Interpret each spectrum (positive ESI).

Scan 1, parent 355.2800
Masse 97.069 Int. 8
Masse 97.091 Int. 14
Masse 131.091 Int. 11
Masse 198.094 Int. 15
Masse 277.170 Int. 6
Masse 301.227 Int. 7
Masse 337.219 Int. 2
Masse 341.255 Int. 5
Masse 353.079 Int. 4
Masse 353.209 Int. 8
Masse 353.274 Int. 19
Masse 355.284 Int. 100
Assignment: Ion formula probably C21H39O4+. A better scan would help confirm this. Observed at 534 s.

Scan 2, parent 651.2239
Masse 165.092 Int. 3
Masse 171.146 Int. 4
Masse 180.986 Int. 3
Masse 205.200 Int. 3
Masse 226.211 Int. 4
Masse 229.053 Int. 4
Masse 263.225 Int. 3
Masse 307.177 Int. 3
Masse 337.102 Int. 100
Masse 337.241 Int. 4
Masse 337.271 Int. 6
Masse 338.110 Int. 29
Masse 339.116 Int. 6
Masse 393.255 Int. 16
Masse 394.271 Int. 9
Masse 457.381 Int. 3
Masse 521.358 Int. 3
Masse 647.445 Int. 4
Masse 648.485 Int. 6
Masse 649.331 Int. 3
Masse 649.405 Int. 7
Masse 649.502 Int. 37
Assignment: Ion formula probably C36H36NaO10+. A better scan would help confirm this. Observed at 558 s.

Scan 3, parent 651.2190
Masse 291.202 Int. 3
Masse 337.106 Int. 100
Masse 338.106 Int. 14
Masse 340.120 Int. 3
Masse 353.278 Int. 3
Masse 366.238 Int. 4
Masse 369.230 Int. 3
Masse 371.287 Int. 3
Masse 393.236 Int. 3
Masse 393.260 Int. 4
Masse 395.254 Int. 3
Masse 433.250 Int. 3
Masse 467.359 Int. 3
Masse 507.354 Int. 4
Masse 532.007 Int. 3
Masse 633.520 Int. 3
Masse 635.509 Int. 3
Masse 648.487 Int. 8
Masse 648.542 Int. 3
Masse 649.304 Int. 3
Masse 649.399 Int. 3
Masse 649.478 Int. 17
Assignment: The ion is C36H36NaO10+. A better scan would help confirm this. Observed at 554 s.

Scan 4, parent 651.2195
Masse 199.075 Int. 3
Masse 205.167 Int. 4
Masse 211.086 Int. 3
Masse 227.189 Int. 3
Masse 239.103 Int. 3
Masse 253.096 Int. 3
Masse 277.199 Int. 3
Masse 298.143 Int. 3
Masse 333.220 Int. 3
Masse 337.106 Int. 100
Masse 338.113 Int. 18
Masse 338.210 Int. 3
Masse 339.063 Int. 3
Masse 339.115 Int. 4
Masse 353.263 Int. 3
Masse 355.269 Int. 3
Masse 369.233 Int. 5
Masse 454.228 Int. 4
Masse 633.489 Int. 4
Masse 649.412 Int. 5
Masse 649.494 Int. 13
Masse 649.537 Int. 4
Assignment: The ion is C36H36NaO10+. A better scan would help confirm this. Observed at 556 s.

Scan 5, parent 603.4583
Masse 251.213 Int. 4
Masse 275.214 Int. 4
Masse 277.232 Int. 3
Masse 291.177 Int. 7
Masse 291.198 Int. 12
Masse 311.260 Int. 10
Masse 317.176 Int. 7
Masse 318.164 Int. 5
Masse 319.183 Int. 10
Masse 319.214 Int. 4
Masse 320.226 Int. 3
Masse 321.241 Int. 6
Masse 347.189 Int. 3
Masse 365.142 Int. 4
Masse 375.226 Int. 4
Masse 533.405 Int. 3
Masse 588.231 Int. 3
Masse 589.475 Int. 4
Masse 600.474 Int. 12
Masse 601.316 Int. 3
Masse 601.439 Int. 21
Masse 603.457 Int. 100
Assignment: Ion formula probably C35H64NaO6+. This ion alone may not settle the call. Observed at 553 s.

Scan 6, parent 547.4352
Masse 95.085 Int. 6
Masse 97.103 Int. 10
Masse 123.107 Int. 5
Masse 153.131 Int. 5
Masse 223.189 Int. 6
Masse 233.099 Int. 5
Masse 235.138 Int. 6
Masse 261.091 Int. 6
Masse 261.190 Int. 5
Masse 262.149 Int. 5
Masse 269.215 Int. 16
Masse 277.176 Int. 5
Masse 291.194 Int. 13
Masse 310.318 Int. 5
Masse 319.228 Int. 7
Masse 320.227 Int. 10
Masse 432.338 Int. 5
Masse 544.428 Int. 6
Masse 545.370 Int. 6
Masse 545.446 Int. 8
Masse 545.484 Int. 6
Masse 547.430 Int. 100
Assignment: Low-mass fragments fit 97.103 C7H13+. Formula: undetermined. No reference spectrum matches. Observed at 548 s.

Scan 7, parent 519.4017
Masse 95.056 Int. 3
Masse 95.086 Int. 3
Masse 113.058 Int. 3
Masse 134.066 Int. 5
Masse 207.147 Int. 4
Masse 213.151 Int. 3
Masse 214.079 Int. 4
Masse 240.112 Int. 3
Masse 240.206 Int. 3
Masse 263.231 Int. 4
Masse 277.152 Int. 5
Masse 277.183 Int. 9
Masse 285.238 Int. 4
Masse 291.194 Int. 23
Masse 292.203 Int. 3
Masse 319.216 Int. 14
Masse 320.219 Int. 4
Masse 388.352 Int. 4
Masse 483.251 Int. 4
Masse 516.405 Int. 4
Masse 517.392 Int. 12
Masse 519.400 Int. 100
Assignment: Ion formula probably C30H56NaO5+. This ion alone may not settle the call. Observed at 521 s.

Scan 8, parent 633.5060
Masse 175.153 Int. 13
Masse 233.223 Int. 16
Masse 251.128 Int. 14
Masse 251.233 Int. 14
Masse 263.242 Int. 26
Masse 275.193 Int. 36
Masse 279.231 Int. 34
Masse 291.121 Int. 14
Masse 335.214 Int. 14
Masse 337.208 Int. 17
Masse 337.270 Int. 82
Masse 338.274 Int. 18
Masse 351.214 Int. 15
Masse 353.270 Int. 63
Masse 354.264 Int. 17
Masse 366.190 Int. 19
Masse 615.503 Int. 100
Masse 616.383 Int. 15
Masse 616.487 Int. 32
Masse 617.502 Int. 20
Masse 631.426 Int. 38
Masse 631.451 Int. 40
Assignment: Ion formula probably C39H69O6+. Some main peaks are unassigned, so the spectrum may be mixed. Observed at 512 s.

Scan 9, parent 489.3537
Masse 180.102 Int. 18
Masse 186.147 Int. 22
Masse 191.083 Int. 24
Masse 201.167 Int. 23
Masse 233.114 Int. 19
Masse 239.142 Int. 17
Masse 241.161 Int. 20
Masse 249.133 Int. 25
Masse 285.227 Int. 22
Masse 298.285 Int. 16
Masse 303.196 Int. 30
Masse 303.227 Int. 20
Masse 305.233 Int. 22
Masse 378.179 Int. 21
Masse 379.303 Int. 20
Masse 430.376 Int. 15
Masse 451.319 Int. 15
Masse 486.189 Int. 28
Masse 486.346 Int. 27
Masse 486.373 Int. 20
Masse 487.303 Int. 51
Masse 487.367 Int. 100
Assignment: Ion formula probably C28H50NaO5+. A better scan would help confirm this. Observed at 511 s.

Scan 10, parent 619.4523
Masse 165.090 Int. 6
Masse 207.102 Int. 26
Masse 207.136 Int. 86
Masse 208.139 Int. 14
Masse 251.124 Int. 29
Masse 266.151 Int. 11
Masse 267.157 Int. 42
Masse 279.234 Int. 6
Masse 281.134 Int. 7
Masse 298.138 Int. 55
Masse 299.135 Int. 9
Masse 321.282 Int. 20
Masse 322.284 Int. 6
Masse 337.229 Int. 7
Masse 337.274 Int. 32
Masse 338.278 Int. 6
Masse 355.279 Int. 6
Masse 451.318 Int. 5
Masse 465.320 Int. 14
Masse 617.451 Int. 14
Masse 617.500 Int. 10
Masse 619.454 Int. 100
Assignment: Formula: undetermined. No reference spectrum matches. Observed at 549 s.

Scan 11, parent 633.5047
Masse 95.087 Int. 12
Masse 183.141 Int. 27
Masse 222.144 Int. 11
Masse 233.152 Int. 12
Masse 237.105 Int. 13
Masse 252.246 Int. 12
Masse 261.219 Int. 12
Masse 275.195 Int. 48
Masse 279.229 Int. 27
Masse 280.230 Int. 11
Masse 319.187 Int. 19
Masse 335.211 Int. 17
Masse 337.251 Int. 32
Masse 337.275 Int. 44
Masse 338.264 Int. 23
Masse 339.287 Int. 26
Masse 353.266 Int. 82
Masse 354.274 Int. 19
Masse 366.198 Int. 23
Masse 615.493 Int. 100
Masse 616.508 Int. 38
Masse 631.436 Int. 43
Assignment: Ion formula probably C39H69O6+. Observed at 511 s.
Peaks: 95.087: C7H11+; 233.152: C15H21O2+; 261.219: C18H29O+; 279.229: C18H31O2+; 337.251: C24H33O+; 337.275: C21H37O3+; 339.287: C21H39O3+; 353.266: C21H37O4+; 615.493: C39H67O5+ (H2O lost)

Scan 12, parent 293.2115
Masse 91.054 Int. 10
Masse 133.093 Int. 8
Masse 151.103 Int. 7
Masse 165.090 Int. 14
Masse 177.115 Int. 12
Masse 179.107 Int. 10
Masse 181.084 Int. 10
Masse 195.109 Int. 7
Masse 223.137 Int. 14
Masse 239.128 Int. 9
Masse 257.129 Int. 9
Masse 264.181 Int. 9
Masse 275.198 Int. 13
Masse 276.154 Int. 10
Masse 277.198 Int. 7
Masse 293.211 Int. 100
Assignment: Ion formula probably C18H29O3+. A better scan would help confirm this. Observed at 519 s.

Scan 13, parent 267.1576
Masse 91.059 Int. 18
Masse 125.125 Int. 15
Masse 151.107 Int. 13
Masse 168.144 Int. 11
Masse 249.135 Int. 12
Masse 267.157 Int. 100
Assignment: Ion formula probably C15H23O4+. A better scan would help confirm this. Observed at 513 s.

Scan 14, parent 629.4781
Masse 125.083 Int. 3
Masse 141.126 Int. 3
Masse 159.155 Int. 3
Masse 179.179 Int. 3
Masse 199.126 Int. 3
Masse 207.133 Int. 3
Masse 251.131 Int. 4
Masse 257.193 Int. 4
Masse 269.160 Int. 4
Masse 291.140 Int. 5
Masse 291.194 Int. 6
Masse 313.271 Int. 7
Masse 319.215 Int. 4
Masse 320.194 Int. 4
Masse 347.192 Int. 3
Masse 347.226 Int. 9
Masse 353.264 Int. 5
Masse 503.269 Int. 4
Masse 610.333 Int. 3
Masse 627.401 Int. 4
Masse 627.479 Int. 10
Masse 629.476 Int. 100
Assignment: Ion formula probably C37H66NaO6+. This ion alone may not settle the call. Observed at 558 s.

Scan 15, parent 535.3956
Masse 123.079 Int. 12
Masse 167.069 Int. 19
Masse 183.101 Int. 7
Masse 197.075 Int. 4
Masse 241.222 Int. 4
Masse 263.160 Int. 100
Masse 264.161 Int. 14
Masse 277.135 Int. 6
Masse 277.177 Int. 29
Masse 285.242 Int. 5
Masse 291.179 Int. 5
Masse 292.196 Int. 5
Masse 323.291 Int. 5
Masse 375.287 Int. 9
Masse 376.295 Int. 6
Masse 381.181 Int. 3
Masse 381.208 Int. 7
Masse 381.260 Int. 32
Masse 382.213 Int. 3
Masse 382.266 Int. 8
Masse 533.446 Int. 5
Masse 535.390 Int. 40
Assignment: Ion formula probably C30H56NaO6+. This ion alone may not settle the call. Observed at 521 s.
Peaks: 183.101: C10H15O3+; 263.160: C14H24NaO3+; 277.177: C15H26NaO3+; 285.242: C17H33O3+; 291.179: C14H27O6+; 323.291: C19H40NaO2+; 375.287: C22H40NaO3+ (C8H16O3 lost)

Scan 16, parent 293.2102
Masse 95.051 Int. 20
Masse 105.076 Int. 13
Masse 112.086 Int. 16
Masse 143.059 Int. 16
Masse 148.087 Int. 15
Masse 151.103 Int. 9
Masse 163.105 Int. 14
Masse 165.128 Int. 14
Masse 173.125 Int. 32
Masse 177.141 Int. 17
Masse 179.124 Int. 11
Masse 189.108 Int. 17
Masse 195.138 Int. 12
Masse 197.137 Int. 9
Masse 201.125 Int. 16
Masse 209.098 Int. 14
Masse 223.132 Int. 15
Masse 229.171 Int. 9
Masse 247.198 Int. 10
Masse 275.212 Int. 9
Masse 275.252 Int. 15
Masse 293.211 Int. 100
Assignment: Ion formula probably C18H29O3+. A better scan would help confirm this. Some main peaks are unassigned, so the spectrum may be mixed. Observed at 516 s.

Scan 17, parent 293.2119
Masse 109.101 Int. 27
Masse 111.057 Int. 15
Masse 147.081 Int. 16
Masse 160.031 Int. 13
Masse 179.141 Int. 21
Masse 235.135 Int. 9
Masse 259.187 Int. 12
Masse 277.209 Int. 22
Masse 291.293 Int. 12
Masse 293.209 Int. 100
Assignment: Ion formula probably C18H29O3+. A better scan would help confirm this. Observed at 514 s.

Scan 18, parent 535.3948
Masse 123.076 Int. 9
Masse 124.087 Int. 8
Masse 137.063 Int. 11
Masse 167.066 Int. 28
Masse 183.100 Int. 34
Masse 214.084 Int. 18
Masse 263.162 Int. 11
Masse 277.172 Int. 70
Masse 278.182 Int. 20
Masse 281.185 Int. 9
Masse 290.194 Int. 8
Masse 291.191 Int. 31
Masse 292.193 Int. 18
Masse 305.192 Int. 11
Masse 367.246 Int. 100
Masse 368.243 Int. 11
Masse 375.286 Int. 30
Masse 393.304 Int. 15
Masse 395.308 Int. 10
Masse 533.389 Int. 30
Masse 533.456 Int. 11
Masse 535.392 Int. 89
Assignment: Ion formula probably C30H56NaO6+. This ion alone may not settle the call. Observed at 519 s.
Peaks: 123.076: C6H12NaO+; 291.191: C16H28NaO3+; 375.286: C22H40NaO3+ (C8H16O3 lost); 393.304: C24H41O4+ (C6H15NaO2 lost); 535.392: C30H56NaO6+ precursor

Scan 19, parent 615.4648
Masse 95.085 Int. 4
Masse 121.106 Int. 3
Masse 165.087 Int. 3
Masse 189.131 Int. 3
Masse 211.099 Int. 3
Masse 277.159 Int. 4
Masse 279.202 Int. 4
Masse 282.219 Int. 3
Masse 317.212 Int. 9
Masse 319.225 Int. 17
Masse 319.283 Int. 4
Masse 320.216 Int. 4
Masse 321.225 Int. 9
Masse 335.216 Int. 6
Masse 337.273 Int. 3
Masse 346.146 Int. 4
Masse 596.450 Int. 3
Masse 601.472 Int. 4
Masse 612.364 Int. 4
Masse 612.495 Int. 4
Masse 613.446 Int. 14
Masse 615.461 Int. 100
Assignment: Formula: undetermined. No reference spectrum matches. Observed at 517 s.

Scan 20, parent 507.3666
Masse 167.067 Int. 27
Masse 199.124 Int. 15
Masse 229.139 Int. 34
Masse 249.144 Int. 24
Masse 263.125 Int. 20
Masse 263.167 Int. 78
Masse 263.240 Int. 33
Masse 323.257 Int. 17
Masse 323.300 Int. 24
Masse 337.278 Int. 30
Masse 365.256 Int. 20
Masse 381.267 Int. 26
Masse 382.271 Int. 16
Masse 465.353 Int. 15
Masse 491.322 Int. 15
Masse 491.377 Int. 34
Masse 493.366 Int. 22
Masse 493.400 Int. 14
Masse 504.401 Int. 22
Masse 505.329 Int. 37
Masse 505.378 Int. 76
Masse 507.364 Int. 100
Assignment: Formula: undetermined. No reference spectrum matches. Observed at 508 s.

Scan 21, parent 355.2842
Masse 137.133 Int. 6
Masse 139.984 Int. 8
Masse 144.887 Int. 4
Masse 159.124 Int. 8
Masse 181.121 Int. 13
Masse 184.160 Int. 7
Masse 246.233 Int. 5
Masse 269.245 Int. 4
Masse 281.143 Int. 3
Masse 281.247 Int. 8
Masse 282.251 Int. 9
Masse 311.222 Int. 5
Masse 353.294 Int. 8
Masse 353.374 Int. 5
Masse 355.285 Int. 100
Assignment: Ion formula probably C21H39O4+. A better scan would help confirm this. Observed at 531 s.

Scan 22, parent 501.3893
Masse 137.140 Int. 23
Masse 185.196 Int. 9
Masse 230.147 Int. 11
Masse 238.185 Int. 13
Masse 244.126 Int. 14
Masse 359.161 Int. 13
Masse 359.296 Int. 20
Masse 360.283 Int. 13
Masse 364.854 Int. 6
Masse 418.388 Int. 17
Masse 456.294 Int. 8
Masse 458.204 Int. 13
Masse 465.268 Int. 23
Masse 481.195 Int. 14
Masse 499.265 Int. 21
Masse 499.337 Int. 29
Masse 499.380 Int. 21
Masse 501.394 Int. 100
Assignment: Ion formula probably C30H54NaO4+. This ion alone may not settle the call. Observed at 545 s.

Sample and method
Organism or sample type: Homo sapiens
MS platform: maXis
Clinical group: deceased
Extract: 80% methanol
Material: skin swab
Treatment: decomposition of donor body outdoors
Method: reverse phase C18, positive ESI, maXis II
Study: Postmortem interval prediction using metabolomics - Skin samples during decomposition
